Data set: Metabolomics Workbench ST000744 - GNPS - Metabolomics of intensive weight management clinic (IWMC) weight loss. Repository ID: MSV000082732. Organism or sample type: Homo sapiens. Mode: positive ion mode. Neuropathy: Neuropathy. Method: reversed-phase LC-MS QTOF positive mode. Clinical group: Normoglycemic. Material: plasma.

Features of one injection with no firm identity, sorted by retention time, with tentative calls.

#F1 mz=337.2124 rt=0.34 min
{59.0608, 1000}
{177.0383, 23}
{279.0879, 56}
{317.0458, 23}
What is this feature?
Fragments with one fitting formula: 59.0608 C2H7N2+. Candidate ion formulas, none certain: C18H29N2O4+ (score 0.16, explains 51%).

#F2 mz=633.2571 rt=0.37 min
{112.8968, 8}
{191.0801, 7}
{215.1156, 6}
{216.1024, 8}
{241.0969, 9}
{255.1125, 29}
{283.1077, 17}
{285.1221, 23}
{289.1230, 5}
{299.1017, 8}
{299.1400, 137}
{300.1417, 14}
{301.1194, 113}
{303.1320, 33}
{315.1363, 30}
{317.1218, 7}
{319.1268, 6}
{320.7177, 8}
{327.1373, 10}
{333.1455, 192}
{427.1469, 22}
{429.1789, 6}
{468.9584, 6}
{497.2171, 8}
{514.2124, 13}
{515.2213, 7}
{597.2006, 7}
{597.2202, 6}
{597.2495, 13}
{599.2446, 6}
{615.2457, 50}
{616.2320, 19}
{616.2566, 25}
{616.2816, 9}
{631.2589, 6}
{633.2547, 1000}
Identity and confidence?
Ion C33H37N4O9+, likely [M+H]+ of C33H36N4O9; structure open. (p = 0.89).
Peak assignments: 633.2547 C33H37N4O9+ (precursor); 615.2457 C33H35N4O8+; 333.1455 C17H21N2O5+; 315.1363 C22H19O2+; 303.1320 C16H19N2O4+; 301.1194 C16H17N2O4+; 299.1400 C17H19N2O3+; 299.1017 C16H15N2O4+; 285.1221 C16H17N2O3+; 283.1077 C16H15N2O3+; 255.1125 C15H15N2O2+; 241.0969 C14H13N2O2+; 216.1024 C13H14NO2+

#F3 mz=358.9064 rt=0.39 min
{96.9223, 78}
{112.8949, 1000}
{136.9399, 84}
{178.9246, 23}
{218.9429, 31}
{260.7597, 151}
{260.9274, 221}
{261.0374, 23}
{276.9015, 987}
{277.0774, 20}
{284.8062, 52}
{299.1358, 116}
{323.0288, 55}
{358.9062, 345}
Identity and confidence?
Likely inorganic or metal-containing ion. (p = 0.80)

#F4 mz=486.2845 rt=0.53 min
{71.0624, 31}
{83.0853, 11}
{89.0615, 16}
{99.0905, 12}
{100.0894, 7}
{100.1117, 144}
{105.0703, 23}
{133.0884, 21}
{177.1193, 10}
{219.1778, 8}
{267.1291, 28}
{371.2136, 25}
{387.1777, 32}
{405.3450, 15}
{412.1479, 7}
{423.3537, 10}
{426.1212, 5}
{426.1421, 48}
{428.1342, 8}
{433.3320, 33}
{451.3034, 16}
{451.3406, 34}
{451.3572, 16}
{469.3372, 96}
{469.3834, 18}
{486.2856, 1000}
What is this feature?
Fragments with one fitting formula: 105.0703 C8H9+, 100.1117 C6H14N+, 99.0905 C5H11N2+, 83.0853 C6H11+.

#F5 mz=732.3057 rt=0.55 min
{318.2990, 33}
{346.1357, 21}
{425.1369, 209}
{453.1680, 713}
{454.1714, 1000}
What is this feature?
Candidate ion formulas, none certain: C40H46NO12+ (score 0.09, explains 100%).

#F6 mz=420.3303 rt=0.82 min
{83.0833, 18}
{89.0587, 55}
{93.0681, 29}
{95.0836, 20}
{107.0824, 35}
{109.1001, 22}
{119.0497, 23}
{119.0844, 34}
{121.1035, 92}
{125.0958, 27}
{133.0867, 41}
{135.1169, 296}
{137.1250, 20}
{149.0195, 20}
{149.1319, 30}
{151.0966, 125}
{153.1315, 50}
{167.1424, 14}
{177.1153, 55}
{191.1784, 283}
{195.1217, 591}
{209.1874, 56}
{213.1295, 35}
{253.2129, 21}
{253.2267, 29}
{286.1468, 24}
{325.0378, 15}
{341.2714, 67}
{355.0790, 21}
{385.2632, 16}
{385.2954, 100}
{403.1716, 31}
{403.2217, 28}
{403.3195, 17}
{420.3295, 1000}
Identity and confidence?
Ion C22H46NO6+, likely [M+NH4]+ of C22H42O6; structure open. (p = 0.81).
Peak assignments: 420.3295 C22H46NO6+ (precursor); 385.2954 C22H41O5+; 195.1217 C8H19O5+; 191.1784 C14H23+; 151.0966 C6H15O4+; 149.1319 C11H17+; 135.1169 C10H15+; 125.0958 C8H13O+; 119.0844 C9H11+

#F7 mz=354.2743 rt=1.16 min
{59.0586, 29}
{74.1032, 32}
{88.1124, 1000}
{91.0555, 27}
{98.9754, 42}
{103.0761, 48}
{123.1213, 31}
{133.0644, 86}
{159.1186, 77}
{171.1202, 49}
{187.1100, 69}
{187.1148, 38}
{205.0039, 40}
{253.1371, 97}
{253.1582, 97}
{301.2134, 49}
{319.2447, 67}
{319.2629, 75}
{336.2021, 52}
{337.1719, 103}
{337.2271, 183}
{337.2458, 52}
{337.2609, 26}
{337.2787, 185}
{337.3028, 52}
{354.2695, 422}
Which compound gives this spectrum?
Candidate ion formulas, none certain: C19H36N3O3+ (score 0.52, explains 41%). The first would be C19H35N3O3 as [M+H]+. If C19H36N3O3+: main product ions: 337.2458 C19H33N2O3+, 133.0644 C9H9O+, 103.0761 C5H11O2+, 88.1124 C5H14N+.

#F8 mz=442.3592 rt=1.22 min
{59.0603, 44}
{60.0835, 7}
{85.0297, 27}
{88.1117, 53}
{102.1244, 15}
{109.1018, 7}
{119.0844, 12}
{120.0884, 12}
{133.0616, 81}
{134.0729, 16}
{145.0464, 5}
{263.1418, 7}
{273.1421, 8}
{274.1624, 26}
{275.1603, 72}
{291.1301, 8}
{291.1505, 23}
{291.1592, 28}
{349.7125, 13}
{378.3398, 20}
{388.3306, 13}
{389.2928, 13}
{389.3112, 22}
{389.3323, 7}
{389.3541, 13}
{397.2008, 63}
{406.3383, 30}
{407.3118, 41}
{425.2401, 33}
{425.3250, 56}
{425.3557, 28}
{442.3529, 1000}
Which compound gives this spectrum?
Losses from the precursor: 2 H2O to 406.3383, CH2O2 + H2O to 378.3398. Fragments with one fitting formula: 109.1018 C8H13+, 88.1117 C5H14N+, 59.0603 C2H7N2+.

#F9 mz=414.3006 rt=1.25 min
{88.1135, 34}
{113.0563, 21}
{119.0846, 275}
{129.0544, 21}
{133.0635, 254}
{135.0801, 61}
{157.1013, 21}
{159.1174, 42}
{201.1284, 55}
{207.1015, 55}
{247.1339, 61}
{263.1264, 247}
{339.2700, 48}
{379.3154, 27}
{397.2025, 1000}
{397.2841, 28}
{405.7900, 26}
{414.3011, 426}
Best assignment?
Ion formula probably C26H40NO3+. Some main peaks are unassigned, so the spectrum may be mixed.

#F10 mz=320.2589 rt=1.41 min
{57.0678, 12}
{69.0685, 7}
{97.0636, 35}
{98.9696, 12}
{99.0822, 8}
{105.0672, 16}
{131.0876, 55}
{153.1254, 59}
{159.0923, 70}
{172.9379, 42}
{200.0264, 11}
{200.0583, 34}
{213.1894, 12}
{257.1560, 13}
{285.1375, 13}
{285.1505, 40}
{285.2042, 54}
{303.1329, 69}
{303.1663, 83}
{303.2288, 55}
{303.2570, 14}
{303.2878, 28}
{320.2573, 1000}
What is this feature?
Ion formula C20H34NO2+; adduct and structure open.

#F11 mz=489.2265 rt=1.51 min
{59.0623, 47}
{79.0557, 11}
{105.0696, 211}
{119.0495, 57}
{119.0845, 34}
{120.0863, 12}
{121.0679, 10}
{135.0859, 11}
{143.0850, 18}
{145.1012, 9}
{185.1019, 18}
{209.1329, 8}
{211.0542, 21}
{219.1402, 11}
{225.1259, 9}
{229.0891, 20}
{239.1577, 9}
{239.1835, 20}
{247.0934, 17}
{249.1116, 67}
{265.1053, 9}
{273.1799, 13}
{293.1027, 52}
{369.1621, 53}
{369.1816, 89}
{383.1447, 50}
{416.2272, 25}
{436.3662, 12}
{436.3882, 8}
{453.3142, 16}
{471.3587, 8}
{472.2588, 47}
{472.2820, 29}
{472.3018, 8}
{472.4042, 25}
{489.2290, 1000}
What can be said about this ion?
Fragments with one fitting formula: 143.0850 C11H11+, 119.0845 C9H11+, 105.0696 C8H9+.

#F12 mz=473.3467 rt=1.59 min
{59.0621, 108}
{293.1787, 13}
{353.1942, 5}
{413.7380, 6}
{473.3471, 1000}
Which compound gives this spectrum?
Ion formula probably C24H50NaO7+. Another ion of the same compound would help confirm this.

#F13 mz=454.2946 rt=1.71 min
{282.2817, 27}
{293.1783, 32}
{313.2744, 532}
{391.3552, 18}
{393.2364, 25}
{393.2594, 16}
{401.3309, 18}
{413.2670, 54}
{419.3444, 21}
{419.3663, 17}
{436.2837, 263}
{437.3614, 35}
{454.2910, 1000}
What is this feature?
A weak lead: LPE 16:0, C21H44NO7P, [M+H]+. (p = 0.60).
Peak assignments: 454.2910 C21H45NO7P+ (precursor); 436.2837 C21H43NO6P+; 413.2670 C19H42O7P+; 313.2744 C19H37O3+

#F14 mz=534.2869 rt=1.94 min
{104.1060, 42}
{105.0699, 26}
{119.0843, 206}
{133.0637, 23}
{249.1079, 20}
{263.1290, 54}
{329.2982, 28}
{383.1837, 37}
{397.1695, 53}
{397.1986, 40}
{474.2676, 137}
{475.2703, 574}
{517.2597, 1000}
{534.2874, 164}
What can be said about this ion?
Losses from the precursor: NH3 to 517.2597. Candidate ion formulas, none certain: C27H45NNaO6S+ (score 0.19, explains 87%).

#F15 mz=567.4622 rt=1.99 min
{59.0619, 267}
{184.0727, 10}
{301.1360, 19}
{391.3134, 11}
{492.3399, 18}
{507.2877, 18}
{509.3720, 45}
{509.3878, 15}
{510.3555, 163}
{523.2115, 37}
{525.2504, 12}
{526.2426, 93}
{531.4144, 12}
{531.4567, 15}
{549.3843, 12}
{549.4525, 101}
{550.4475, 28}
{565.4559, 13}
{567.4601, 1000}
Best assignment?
Ion formula probably C29H63N2O8+. Another ion of the same compound would help confirm this.

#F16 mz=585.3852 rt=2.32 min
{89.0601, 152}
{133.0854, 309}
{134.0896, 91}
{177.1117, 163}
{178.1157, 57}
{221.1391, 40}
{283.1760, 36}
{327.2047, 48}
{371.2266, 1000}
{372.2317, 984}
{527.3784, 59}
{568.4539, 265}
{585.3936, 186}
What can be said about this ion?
Ion formula probably C28H57O12+. (p = 0.69).
Peak assignments: 527.3784 C26H55O10+; 371.2266 C16H35O9+; 177.1117 C8H17O4+; 133.0854 C6H13O3+; 89.0601 C4H9O2+
